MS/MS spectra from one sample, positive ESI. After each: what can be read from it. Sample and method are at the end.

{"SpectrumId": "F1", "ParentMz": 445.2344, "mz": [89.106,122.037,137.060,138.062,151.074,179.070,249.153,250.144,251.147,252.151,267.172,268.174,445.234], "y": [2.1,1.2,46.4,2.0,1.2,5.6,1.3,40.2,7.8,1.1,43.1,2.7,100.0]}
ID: [M+H]+ of C24H32N2O6; best candidate, uncertain: JBIR-94, COc1cc(CCC(=O)NCCCCNC(=O)CCc2ccc(O)c(OC)c2)ccc1O. Estimated probability 0.66. Observed at 3.1 min.
Peak formulas, by exact mass: 445.234 C24H33N2O6+ (precursor); 250.144 C14H20NO3+; 179.070 C10H11O3+; 137.060 C8H9O2+
Chance of each structure for C24H32N2O6 [M+H]+: JBIR-94, COc1cc(CCC(=O)NCCCCNC(=O)CCc2ccc(O)c(OC)c2)ccc1O (0.66); something else (0.34)

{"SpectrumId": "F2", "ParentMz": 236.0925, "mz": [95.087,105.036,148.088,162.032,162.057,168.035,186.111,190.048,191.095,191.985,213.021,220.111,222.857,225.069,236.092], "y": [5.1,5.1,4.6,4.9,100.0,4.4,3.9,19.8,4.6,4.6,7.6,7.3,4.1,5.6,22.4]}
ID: Ion formula C12H14NO4+; adduct and structure open. This scan alone may not settle the call. Much of the strong signal is not assigned to this ion. Observed at 2.9 min.

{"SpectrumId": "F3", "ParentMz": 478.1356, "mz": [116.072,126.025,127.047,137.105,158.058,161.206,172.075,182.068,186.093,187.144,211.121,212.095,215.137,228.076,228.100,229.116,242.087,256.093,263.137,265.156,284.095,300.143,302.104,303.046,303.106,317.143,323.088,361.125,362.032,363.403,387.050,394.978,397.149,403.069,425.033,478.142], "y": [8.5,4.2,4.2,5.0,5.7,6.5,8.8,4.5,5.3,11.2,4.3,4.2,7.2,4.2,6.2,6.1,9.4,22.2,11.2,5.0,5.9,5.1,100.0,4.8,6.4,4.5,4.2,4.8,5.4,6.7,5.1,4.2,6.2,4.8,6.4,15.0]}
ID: Best ion formula, uncertain: C22H24NO11+. This scan alone may not settle the call. Estimated probability 0.73. Observed at 2.9 min.
Peak formulas, by exact mass: 302.104 C16H16NO5+; 242.087 C7H16NO8+; 186.093 C12H12NO+; 172.075 C11H10NO+

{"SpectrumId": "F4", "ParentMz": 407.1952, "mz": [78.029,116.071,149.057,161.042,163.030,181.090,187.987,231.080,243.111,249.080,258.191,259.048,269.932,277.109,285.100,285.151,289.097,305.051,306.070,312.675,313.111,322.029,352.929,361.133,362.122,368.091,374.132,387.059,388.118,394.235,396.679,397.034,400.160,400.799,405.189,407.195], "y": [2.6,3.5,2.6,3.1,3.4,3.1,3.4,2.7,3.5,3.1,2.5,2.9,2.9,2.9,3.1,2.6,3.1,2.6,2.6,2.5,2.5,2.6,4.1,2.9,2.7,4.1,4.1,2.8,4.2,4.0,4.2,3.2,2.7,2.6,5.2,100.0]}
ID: Ion formula C22H28N2NaO4+; adduct and structure open. This ion alone may not settle the call. Observed at 3.0 min.

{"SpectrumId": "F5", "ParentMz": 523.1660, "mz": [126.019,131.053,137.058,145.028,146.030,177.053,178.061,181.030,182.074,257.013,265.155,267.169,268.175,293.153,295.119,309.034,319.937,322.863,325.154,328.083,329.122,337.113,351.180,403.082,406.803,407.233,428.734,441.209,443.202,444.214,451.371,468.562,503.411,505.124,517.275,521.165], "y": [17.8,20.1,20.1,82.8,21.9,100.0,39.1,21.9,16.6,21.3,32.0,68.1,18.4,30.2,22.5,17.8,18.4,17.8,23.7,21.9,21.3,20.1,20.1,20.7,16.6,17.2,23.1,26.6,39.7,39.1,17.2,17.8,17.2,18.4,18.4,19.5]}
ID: Mass differences fit HPO3 to 443.202. By mass alone: 126.019 C5H4NO3+. Observed at 2.9 min.

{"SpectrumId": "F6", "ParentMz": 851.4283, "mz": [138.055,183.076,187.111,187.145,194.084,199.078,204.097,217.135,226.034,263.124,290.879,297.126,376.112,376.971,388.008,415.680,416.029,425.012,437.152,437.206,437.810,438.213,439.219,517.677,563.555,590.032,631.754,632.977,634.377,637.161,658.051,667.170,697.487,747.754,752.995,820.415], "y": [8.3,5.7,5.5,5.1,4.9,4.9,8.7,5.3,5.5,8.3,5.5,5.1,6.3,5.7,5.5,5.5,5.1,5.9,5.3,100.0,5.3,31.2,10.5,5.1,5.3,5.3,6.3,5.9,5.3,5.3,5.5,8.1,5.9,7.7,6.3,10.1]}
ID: Ion C46H60N4NaO10+, likely [2M+Na]+ of C23H30N2O5; structure open. This ion alone may not settle the call. Estimated probability 0.85. Observed at 3.0 min.
Peak formulas, by exact mass: 217.135 C13H17N2O+; 204.097 C7H14N3O4+; 183.076 C8H11N2O3+; 138.055 C7H8NO2+

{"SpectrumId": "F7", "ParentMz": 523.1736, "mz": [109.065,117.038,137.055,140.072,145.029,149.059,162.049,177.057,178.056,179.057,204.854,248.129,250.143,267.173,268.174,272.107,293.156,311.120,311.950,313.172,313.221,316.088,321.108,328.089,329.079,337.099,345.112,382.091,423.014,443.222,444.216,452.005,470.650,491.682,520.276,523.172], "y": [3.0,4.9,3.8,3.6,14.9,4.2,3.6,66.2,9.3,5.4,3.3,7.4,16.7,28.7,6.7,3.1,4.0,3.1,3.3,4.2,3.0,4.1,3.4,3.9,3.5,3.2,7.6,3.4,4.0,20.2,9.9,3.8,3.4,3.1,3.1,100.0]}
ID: Ion C24H31N2O9S+, likely [M+H]+ of C24H30N2O9S; structure open. This scan alone may not settle the call. Estimated probability 0.89. Observed at 2.9 min.
Peak formulas, by exact mass: 523.172 C24H31N2O9S+ (precursor); 321.108 C15H17N2O6+; 293.156 C17H25O2S+; 272.107 C19H14NO+; 250.143 C14H20NO3+; 248.129 C14H18NO3+; 177.057 C7H13O3S+; 149.059 C9H9O2+; 145.029 C9H5O2+; 137.055 C3H9N2O4+; 117.038 C5H9OS+; 109.065 C7H9O+
Chance of each structure for C24H30N2O9S [M+H]+: COc1cc(CCC(=O)NCCCCNC(=O)C=Cc2ccc(OS(=O)(=O)O)c(OC)c2)ccc1O (in silico) (0.15); something else (0.85)

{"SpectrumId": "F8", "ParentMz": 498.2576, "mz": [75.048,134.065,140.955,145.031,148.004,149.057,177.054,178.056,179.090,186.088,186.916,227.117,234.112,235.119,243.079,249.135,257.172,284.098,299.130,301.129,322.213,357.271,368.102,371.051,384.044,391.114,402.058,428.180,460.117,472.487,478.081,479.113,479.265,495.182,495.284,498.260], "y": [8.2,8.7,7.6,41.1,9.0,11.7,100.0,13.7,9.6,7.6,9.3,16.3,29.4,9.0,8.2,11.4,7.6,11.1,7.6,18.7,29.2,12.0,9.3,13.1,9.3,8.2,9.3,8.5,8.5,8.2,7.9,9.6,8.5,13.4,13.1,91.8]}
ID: Tentatively Di-feruloyl-spermidine, COc1cc(C=CC(=O)NCCCCNCCCNC(=O)C=Cc2ccc(O)c(OC)c2)ccc1O or a related isomer (C27H35N3O6, [M+H]+). Estimated probability 0.64. Observed at 2.9 min.
Peak formulas, by exact mass: 498.260 C27H36N3O6+ (precursor); 428.180 C22H26N3O6+; 322.213 C17H28N3O3+; 299.130 C18H19O4+; 249.135 C11H21O6+; 235.119 C10H19O6+; 234.112 C13H16NO3+; 227.117 C14H15N2O+; 186.088 C7H12N3O3+
Chance of each structure for C27H35N3O6 [M+H]+: Di-feruloyl-spermidine, COc1cc(C=CC(=O)NCCCCNCCCNC(=O)C=Cc2ccc(O)c(OC)c2)ccc1O (0.44); COc1cc(C=CC(=O)NCCCCN(CCCN)C(=O)C=Cc2ccc(O)c(OC)c2)ccc1O (0.06); something else (0.50)

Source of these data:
Source: Homo sapiens
Acquired on: impact
Extract: ethanol-water (9:1)
Method: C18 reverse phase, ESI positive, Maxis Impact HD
Time: day 6
Material: feces
Clinical group: healthy
Data set: Malawi Legume Study
